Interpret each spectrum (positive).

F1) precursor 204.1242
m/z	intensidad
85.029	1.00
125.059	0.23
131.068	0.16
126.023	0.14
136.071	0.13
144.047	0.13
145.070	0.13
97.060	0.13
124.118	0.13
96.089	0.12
Best ion formula, uncertain: C9H18NO4+. Much of the strong signal is not assigned to this ion. RT 2.3 min.

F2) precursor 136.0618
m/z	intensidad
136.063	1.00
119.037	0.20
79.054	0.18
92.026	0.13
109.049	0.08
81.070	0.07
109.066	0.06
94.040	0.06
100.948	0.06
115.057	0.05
Composition C5H6N5+; not identified further. RT 2.4 min.

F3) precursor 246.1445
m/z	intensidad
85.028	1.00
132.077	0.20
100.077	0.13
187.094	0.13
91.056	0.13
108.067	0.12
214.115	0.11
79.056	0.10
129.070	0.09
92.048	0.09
Formula candidates: C10H20N3O4+ (score 0.30, explains 71%). Low-mass fragments fit 79.056 C6H7+. RT 2.4 min.

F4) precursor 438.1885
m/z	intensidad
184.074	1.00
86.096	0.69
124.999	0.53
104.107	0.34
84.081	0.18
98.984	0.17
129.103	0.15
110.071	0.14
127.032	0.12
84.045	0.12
A weak lead: LPC 10:3;O2, C18H32NO9P, [M+H]+. RT 2.4 min.
Peak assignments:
84.045 C4H6NO+
84.081 C5H10N+
86.096 C5H12N+
98.984 H4O4P+
104.107 C5H14NO+
124.999 C2H6O4P+
184.074 C5H15NO4P+

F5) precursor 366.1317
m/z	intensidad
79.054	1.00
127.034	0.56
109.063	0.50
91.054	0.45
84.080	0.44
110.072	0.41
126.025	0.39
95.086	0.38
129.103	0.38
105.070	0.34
Formula candidates: C17H24N3O2S2+ (score 0.08, explains 96%). Low-mass fragments fit 105.070 C8H9+, 84.080 C5H10N+, 79.054 C6H7+. RT 2.4 min.

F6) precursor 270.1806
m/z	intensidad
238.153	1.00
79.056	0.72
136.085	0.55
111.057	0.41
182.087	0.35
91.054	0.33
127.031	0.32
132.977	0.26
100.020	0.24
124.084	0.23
Best ion formula, uncertain: C13H24N3O3+. A better scan would help confirm this. RT 2.6 min.

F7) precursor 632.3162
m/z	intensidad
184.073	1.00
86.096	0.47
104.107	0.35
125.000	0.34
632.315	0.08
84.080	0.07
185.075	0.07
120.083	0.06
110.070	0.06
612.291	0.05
Low-mass fragments fit 104.107 C5H14NO+, 86.096 C5H12N+, 84.080 C5H10N+. RT 2.7 min.

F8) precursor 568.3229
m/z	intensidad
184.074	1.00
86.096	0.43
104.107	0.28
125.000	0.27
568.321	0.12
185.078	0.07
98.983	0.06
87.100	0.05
A weak lead: PC 18:1;O2, C26H50NO10P, [M+H]+. RT 2.7 min.
Peak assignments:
86.096 C5H12N+
98.983 H4O4P+
104.107 C5H14NO+
125.000 C2H6O4P+
184.074 C5H15NO4P+
568.321 C26H51NO10P+ (precursor)

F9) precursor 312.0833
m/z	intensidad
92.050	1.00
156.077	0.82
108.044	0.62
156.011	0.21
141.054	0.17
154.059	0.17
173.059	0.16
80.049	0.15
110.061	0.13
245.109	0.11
[M+H]+ of C12H14N4O4S; best candidate, uncertain: Sulfadimethoxine, COc1cc(NS(=O)(=O)c2ccc(N)cc2)nc(OC)n1. What was isolated is the M+1 isotope of that ion. RT 3.0 min.

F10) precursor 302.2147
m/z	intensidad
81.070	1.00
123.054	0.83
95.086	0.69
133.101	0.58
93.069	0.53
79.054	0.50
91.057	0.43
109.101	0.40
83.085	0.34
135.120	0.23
Low-mass fragments fit 95.086 C7H11+, 83.085 C6H11+, 81.070 C6H9+. RT 3.0 min.

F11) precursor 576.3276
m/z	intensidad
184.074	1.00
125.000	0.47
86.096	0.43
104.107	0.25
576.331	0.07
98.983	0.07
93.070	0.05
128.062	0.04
Likely formula C28H50NO9P ([M+H]+, ion C28H51NO9P+). RT 3.1 min.
Peak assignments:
86.096 C5H12N+
93.070 C7H9+
98.983 H4O4P+
104.107 C5H14NO+
125.000 C2H6O4P+
184.074 C5H15NO4P+
576.331 C28H51NO9P+ (precursor)

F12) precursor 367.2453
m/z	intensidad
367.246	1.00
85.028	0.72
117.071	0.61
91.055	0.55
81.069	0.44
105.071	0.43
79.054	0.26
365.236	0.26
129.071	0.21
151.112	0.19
Formula candidates: C21H35O5+ (score 0.15, explains 82%). Low-mass fragments fit 91.055 C7H7+. RT 3.2 min.

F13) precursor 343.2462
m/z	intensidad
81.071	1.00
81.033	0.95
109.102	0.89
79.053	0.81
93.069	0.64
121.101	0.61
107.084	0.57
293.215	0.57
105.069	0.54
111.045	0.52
Likely formula C19H34O5 ([M+H]+, ion C19H35O5+). RT 3.4 min.
Peak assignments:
79.053 C6H7+
81.033 C5H5O+
81.071 C6H9+
93.069 C7H9+
105.069 C8H9+
109.102 C8H13+
111.045 C6H7O2+
121.101 C9H13+

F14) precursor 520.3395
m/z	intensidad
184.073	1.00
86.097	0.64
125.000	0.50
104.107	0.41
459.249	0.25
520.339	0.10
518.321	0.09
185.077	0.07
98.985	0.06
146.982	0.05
Likely formula C26H51NO7P ([M]+, ion C26H51NO7P+). A better scan would help confirm this. RT 3.5 min.
Peak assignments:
86.097 C5H12N+
98.985 H4O4P+
104.107 C5H14NO+
125.000 C2H6O4P+
184.073 C5H15NO4P+
520.339 C26H51NO7P+ (precursor)

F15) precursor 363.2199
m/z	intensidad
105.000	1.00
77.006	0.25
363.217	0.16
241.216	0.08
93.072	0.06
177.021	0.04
Likely formula C18H34O5S ([M+H]+, ion C18H35O5S+). RT 3.6 min.
Peak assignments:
77.006 C2H5OS+
105.000 C3H5O2S+
177.021 C6H9O4S+
241.216 C15H29O2+
363.217 C18H35O5S+ (precursor)

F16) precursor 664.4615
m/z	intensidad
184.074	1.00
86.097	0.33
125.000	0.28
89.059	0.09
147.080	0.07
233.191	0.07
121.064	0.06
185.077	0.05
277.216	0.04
Low-mass fragments fit 89.059 C4H9O2+, 86.097 C5H12N+. RT 3.6 min.

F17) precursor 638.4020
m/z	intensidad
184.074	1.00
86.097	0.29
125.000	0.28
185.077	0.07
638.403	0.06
A weak lead: PC 23:1;O2, C31H60NO10P, [M+H]+. RT 3.8 min.
Peak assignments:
86.097 C5H12N+
125.000 C2H6O4P+
184.074 C5H15NO4P+
638.403 C31H61NO10P+ (precursor)

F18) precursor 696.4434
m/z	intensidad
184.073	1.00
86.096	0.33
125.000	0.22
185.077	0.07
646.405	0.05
Formula candidates: C39H63NNaO8+ (score 0.10, explains 93%). Low-mass fragments fit 86.096 C5H12N+. RT 3.8 min.

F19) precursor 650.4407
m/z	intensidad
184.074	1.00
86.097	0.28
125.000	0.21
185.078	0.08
Probably PC 25:1;O, C33H65NO9P, as [M]+. RT 3.9 min.
Peak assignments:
86.097 C5H12N+
125.000 C2H6O4P+

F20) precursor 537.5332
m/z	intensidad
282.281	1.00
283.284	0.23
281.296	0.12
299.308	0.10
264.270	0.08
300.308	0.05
[M+H]+ of C34H68N2O2; a weak lead is N-[2-(hexadecanoylamino)ethyl]hexadecanamide, CCCCCCCCCCCCCCCC(=O)NCCNC(=O)CCCCCCCCCCCCCCC or something close to it. RT 5.5 min.
Possible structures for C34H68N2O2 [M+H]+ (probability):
N-[2-(hexadecanoylamino)ethyl]hexadecanamide, CCCCCCCCCCCCCCCC(=O)NCCNC(=O)CCCCCCCCCCCCCCC, p=64%
something else, p=36%
Peak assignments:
264.270 C18H34N+
281.296 C18H37N2+
282.281 C18H36NO+
299.308 C18H39N2O+

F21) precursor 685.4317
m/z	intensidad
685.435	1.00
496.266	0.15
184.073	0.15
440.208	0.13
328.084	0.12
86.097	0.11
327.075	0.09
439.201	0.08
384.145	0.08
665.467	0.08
Low-mass fragments fit 86.097 C5H12N+. RT 6.1 min.

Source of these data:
Source: Mus musculus
MS platform: maXis
Study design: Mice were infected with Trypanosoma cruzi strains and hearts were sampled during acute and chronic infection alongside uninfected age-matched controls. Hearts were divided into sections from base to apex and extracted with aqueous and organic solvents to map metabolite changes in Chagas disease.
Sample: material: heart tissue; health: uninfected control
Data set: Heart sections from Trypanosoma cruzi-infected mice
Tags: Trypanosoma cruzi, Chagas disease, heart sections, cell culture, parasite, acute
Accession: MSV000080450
